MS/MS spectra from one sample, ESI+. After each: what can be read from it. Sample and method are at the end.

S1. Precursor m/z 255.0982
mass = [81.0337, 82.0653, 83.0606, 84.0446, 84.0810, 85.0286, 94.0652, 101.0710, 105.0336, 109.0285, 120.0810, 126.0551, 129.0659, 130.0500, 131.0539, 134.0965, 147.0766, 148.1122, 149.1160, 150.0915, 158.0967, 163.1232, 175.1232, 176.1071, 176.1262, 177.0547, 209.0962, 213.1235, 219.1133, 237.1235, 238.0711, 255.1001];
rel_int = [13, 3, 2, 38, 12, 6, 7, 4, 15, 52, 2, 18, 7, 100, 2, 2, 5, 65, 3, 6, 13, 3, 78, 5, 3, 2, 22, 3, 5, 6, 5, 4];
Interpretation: Tentative composition C11H15N2O5+. A better scan would help confirm this. Confidence 0.79. RT 0.7 min.
Assigned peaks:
  81.0337: C5H5O+
  84.0446: C4H6NO+
  84.0810: C5H10N+
  85.0286: C4H5O2+
  94.0652: C6H8N+
  105.0336: C7H5O+
  109.0285: C6H5O2+
  126.0551: C6H8NO2+
  129.0659: C5H9N2O2+
  130.0500: C5H8NO3+
  147.0766: C5H11N2O3+
  148.1122: C10H14N+
  150.0915: C9H12NO+
  238.0711: C11H12NO5+ (NH3 lost)
  255.1001: C11H15N2O5+ (precursor)

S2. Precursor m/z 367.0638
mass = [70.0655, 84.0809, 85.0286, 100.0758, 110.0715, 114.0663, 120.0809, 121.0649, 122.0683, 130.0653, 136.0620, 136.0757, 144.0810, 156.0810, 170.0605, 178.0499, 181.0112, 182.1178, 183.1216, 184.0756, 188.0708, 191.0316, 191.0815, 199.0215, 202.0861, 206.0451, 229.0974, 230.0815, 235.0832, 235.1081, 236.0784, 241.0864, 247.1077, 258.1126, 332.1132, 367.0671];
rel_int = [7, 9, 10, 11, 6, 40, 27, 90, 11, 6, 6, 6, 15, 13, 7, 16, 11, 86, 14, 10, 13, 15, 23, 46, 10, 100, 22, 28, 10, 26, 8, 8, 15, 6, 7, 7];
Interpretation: Precursor loses C6H8O6 to 191.0316. Small ions: 156.0810 C11H10N+, 144.0810 C10H10N+, 130.0653 C9H8N+, 121.0649 C8H9O+, 120.0809 C8H10N+, 114.0663 C4H8N3O+, 100.0758 C5H10NO+, 85.0286 C4H5O2+, 84.0809 C5H10N+, 70.0655 C4H8N+. Often a marker: 120.0809 (phenylalanine immonium); isomers are possible. RT 0.7 min.

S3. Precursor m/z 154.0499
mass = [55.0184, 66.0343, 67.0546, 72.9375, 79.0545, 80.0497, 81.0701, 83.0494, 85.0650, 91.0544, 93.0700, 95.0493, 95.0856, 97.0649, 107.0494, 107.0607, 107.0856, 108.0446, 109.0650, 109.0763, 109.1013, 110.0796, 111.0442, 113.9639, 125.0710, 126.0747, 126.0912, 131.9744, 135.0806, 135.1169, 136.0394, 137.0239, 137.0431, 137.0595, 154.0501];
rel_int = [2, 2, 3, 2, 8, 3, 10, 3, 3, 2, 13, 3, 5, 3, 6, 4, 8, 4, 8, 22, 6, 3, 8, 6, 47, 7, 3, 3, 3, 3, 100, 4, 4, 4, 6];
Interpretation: Likely formula C7H7NO3 ([M+H]+, ion C7H8NO3+). Confidence 0.89. RT 0.9 min.
Assigned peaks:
  79.0545: C6H7+ (CHNO3 lost)
  111.0442: C6H7O2+ (HNCO lost)
  136.0394: C7H6NO2+ (H2O lost)
  154.0501: C7H8NO3+ (precursor)

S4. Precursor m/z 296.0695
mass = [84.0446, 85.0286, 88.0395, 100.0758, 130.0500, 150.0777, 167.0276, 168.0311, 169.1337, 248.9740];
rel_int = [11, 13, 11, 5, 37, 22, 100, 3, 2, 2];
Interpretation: Likely formula C12H13N3O4S ([M+H]+, ion C12H14N3O4S+). Confidence 0.84. RT 0.9 min.
Assigned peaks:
  84.0446: C4H6NO+
  85.0286: C4H5O2+
  88.0395: C3H6NO2+
  100.0758: C5H10NO+
  130.0500: C5H8NO3+
  167.0276: C7H7N2OS+
Ranked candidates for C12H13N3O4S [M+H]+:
  CC(=O)NC(CSc1nc2ccc(O)cc2[nH]1)C(=O)O (0.16)
  other (0.84)

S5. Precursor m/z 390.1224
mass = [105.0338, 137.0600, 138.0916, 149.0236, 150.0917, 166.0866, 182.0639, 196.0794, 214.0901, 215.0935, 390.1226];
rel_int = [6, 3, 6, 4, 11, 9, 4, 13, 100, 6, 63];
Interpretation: Precursor loses C6H8O6 to 214.0901. Tentative formulas, best first: C16H24NO8S+ (95% of fragment height). Under C16H24NO8S+: peaks explained: 214.0901 C10H16NO2S+, 196.0794 C10H14NOS+, 166.0866 C9H12NO2+, 150.0917 C9H12NO+, 149.0236 C8H5O3+, 105.0338 C7H5O+. RT 1.4 min.

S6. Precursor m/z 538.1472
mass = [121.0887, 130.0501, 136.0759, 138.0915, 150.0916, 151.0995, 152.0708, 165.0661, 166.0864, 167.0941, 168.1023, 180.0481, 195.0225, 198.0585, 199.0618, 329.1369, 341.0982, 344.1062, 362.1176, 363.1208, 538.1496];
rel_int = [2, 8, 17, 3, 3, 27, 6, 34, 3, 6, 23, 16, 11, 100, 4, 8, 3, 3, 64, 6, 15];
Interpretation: Tentative composition C23H28N3O10S+. Confidence 0.58. RT 1.6 min.
Assigned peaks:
  130.0501: C5H8NO3+
  136.0759: C8H10NO+
  151.0995: C9H13NO+•
  152.0708: C8H10NO2+
  165.0661: C8H9N2O2+
  168.1023: C9H14NO2+
  180.0481: C9H10NOS+
  198.0585: C9H12NO2S+
  362.1176: C17H20N3O4S+
  538.1496: C23H28N3O10S+ (precursor)

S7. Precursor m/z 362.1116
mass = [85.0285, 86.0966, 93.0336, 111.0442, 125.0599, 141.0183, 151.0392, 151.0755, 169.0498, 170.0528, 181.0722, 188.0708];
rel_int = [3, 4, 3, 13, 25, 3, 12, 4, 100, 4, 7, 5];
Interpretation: Small ions: 125.0599 C7H9O2+, 111.0442 C6H7O2+. Tentative formulas, best first: C13H21N3O7P+ (95% of fragment height). RT 1.1 min.

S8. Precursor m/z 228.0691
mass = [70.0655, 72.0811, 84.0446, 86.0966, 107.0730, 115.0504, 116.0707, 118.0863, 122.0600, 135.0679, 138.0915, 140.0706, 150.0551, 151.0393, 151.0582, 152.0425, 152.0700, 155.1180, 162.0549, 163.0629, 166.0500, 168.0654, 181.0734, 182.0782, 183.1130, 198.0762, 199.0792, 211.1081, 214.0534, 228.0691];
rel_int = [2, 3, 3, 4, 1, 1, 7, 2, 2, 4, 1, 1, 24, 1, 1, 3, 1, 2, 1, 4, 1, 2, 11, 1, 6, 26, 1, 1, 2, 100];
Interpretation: Small ions: 116.0707 C5H10NO2+, 86.0966 C5H12N+, 84.0446 C4H6NO+, 72.0811 C4H10N+, 70.0655 C4H8N+. Often a marker: 86.0966 (leucine or isoleucine immonium); isomers are possible. RT 1.0 min.

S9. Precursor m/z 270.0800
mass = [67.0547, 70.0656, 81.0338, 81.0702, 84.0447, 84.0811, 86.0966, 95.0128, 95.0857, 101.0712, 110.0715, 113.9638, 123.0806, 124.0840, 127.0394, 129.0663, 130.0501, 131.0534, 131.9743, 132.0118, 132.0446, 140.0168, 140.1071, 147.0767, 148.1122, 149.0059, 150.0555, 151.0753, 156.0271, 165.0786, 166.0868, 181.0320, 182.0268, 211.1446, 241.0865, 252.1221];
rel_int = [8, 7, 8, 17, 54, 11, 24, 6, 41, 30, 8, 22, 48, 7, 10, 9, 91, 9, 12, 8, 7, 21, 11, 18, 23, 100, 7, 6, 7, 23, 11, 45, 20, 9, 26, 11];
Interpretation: Tentative formulas, best first: C12H16NO4S+ (83% of fragment height). Top candidate: [M+H]+ of C12H15NO4S. Under C12H16NO4S+: fragments: 182.0268 C8H8NO2S+, 181.0320 C9H9O2S+, 166.0868 C9H12NO2+, 151.0753 C9H11O2+, 150.0555 C8H8NO2+, 149.0059 C8H5OS+, 148.1122 C10H14N+, 140.1071 C8H14NO+, 140.0168 C6H6NOS+, 132.0446 C8H6NO+, 132.0118 C4H6NO2S+, 131.9743 C3H2NO3S+, 130.0501 C5H8NO3+, 127.0394 C6H7O3+, 123.0806 C8H11O+, 113.9638 C3NO2S+, 95.0857 C7H11+, 95.0128 C5H3O2+, 86.0966 C5H12N+, 84.0811 C5H10N+, 84.0447 C4H6NO+, 81.0702 C6H9+, 81.0338 C5H5O+, 70.0656 C4H8N+, 67.0547 C5H7+. RT 0.7 min.

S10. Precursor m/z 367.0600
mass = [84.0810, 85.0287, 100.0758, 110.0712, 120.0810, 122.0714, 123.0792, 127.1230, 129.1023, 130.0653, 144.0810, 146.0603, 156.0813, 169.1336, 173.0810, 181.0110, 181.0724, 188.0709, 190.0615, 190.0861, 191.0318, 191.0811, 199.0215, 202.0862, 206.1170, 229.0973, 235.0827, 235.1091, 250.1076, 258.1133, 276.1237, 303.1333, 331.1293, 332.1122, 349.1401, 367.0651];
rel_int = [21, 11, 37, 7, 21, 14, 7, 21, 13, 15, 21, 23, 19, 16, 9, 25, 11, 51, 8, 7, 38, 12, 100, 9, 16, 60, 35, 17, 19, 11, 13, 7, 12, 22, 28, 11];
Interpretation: Small ions: 156.0813 C11H10N+, 144.0810 C10H10N+, 130.0653 C9H8N+, 127.1230 C7H15N2+, 122.0714 C6H8N3+, 120.0810 C8H10N+, 110.0712 C5H8N3+, 100.0758 C5H10NO+, 85.0287 C4H5O2+, 84.0810 C5H10N+. Often a marker: 120.0810 (phenylalanine immonium), 84.0810 (lysine or pipecolate immonium); isomers are possible. Tentative formulas, best first: C15H15N2O7S+ (73% of fragment height). RT 1.0 min.

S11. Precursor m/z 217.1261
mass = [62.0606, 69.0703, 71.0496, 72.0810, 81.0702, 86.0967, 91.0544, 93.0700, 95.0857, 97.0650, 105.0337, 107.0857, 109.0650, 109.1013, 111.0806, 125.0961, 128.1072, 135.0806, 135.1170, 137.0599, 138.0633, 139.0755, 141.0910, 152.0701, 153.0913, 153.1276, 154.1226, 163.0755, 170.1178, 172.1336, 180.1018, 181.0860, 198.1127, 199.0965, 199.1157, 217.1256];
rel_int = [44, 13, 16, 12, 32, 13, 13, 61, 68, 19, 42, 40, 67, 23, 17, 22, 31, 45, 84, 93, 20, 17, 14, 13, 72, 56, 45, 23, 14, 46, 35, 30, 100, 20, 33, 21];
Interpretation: Tentative composition C10H18NO4+. The selected precursor is its M+1 isotope peak. Confidence 0.79. RT 1.4 min.

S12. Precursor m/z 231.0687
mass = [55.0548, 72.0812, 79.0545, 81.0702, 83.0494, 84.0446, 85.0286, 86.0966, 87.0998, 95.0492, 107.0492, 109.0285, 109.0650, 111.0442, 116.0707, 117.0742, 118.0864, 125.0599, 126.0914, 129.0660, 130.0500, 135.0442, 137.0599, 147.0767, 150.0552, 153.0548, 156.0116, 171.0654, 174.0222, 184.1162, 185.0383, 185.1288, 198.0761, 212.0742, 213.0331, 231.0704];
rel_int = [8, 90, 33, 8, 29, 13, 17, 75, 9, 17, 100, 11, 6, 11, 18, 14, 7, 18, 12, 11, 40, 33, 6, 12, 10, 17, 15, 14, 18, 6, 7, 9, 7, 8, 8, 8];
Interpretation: Small ions: 153.0548 C8H9O3+, 125.0599 C7H9O2+, 111.0442 C6H7O2+, 109.0650 C7H9O+, 109.0285 C6H5O2+, 107.0492 C7H7O+, 95.0492 C6H7O+, 85.0286 C4H5O2+, 83.0494 C5H7O+, 81.0702 C6H9+, 79.0545 C6H7+, 55.0548 C4H7+. RT 1.1 min.

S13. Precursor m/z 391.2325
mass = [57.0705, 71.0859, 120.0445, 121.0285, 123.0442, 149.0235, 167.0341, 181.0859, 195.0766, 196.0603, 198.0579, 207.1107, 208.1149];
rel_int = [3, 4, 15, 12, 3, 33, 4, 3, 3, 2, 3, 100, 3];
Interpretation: Tentative composition C18H32N4NaO4+. Confidence 0.82. RT 0.8 min.
Assigned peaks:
  120.0445: C7H6NO+
  121.0285: C7H5O2+
  149.0235: C8H5O3+
  207.1107: C9H16N2NaO2+

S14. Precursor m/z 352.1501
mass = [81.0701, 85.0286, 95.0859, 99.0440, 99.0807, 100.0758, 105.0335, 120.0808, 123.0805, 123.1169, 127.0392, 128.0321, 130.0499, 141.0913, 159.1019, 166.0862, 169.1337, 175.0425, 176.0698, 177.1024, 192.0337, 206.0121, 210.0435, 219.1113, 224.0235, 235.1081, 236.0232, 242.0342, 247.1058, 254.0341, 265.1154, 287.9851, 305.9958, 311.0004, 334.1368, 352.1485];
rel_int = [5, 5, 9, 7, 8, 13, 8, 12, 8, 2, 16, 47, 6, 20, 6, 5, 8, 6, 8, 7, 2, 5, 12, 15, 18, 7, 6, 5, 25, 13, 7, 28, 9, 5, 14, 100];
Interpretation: Tentative composition C14H23N3NaO6+. Confidence 0.60. RT 1.4 min.
Assigned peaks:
  81.0701: C6H9+
  85.0286: C4H5O2+
  95.0859: C7H11+
  99.0440: C5H7O2+
  99.0807: C6H11O+
  100.0758: C5H10NO+
  105.0335: C7H5O+
  120.0808: C8H10N+
  123.0805: C8H11O+
  123.1169: C9H15+
  127.0392: C6H7O3+
  128.0321: C3H7NNaO3+
  130.0499: C5H8NO3+
  141.0913: C8H13O2+
  159.1019: C8H15O3+
  166.0862: C9H12NO2+
  169.1337: C9H17N2O+
  177.1024: C10H13N2O+
  219.1113: C10H16N2NaO2+
  235.1081: C12H15N2O3+
  247.1058: C11H16N2NaO3+
  265.1154: C11H18N2NaO4+ (C3H5NO2 lost)
  334.1368: C14H21N3NaO5+ (H2O lost)
  352.1485: C14H23N3NaO6+ (precursor)

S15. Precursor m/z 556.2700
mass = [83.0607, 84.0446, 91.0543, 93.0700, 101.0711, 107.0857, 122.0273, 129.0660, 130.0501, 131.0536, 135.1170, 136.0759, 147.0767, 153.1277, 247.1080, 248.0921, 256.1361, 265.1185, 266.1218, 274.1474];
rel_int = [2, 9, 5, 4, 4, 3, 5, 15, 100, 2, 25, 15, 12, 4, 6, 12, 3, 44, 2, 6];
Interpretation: Small ions: 147.0767 C5H11N2O3+, 136.0759 C8H10NO+, 135.1170 C10H15+, 130.0501 C5H8NO3+, 129.0660 C5H9N2O2+, 84.0446 C4H6NO+. Tentative formulas, best first: C26H42N3O8S+ (98% of fragment height). RT 1.7 min.

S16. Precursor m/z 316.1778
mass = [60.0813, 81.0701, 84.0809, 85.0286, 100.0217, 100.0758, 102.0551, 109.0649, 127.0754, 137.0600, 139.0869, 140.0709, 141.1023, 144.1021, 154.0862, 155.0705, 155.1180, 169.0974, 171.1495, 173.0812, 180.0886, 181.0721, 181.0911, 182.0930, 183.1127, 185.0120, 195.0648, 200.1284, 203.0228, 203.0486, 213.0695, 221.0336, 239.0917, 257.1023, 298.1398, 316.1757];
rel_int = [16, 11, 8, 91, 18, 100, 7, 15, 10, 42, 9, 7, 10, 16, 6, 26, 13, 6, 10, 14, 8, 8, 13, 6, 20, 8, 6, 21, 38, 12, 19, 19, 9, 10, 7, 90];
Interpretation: Tentatively the lipid CAR 8:2;O2 (C15H25NO6, [M+H]+). Confidence 0.51. RT 0.7 min.
Assigned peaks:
  60.0813: C3H10N+
  81.0701: C6H9+
  84.0809: C5H10N+
  85.0286: C4H5O2+
  100.0758: C5H10NO+
  102.0551: C4H8NO2+
  109.0649: C7H9O+
  127.0754: C7H11O2+
  137.0600: C8H9O2+
  140.0709: C7H10NO2+
  144.1021: C7H14NO2+
  154.0862: C8H12NO2+
  155.0705: C8H11O3+
  173.0812: C8H13O4+
  200.1284: C10H18NO3+
  239.0917: C12H15O5+ (C3H11NO lost)
  257.1023: C12H17O6+ (C3H9N lost)
  316.1757: C15H26NO6+ (precursor)

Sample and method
Sample origin: Homo sapiens
MS platform: Q Exactive
Method: C18 positive ESI, Q Exactive
Clinical group: healthy
Material: urine
Extract: methanol
Study: Amerindians UrbanizationGradient
